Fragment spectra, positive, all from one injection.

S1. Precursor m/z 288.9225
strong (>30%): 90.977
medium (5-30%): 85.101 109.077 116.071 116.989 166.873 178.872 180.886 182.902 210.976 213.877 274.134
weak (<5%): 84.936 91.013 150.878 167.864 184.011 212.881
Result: Likely inorganic or metal-containing ion. Confidence 0.65.

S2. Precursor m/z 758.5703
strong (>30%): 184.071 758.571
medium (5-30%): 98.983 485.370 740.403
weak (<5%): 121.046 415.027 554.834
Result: Ion formula C42H81NO8P+; adduct and structure open.

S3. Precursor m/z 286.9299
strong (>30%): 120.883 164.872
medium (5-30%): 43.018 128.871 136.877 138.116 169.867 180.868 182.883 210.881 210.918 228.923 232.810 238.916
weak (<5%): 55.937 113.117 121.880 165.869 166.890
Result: Likely inorganic or metal-containing ion. Confidence 0.65.

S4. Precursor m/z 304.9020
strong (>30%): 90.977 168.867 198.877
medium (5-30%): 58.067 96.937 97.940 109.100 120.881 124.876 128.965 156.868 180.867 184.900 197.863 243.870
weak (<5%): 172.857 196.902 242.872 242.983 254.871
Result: Likely inorganic or metal-containing ion. Confidence 0.80.

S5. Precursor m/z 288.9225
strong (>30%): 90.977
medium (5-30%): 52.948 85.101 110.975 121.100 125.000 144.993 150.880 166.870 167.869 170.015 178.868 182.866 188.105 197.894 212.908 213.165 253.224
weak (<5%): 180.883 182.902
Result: Likely inorganic or metal-containing ion. Confidence 0.65.

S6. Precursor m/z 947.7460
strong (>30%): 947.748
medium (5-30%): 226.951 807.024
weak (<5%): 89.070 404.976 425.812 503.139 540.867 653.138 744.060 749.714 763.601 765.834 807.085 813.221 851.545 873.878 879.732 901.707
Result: Ion formula C59H104KO6+; adduct and structure open. This ion alone may not settle the call.

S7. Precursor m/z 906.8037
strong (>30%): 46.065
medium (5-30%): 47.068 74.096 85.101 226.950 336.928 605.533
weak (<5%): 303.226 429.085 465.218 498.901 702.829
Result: Fragments with one fitting formula: 85.101 C6H13+, 74.096 C4H12N+, 46.065 C2H8N+.

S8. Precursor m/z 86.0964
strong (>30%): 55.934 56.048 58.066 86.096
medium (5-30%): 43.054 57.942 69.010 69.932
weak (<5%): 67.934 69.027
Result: Ion formula probably C5H12N+.

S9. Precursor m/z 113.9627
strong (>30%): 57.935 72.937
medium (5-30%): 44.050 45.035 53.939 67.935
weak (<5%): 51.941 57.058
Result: Likely inorganic or metal-containing ion. Confidence 0.80.

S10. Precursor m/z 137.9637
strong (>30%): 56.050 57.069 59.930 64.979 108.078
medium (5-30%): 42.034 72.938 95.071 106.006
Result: Not annotated.

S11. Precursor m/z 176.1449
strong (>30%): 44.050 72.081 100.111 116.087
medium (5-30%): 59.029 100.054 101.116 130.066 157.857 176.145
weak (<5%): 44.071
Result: Fragments with one fitting formula: 100.111 C6H14N+, 72.081 C4H10N+.

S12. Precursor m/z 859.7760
strong (>30%): 577.519 [C37H69O4+] 603.532 [C39H71O4+] 859.773 [C55H103O6+ precursor]
medium (5-30%): 43.054 [C3H7+] 57.069 [C4H9+] 67.054 [C5H7+] 90.977 226.944 263.236 [C18H31O+] 265.254 313.268 339.290 441.300 442.300 578.514 585.531 603.607 [C41H79O2+] 604.532 643.631 724.779
weak (<5%): 97.099 288.140 293.279 529.492 586.514 621.304 792.011 826.013
Result: Ion formula probably C55H103O6+. Class: Glycerolipids. Confidence 0.90.

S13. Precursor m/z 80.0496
strong (>30%): 80.050 [C5H6N+ precursor]
medium (5-30%): 53.039 [C4H5+ loss of HCN] 77.039
weak (<5%): 78.032
Result: Ion formula probably C5H6N+. Confidence 0.54.

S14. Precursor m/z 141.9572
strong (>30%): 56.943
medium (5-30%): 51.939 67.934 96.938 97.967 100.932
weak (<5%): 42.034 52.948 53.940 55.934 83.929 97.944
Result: Likely inorganic or metal-containing ion. Confidence 0.80.

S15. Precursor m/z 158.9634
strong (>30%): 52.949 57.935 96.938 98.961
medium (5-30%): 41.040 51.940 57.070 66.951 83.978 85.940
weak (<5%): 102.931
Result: Likely inorganic or metal-containing ion. Confidence 0.80.

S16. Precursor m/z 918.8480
strong (>30%): 60.081
medium (5-30%): 60.056 577.517 [C37H69O4+]
Result: Ion formula probably C58H112NO6+. Class: Glycerolipids. Confidence 0.85.

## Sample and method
Source: Homo sapiens
Mass spectrometer: 6545 Q-TOF LC/MS
Dataset: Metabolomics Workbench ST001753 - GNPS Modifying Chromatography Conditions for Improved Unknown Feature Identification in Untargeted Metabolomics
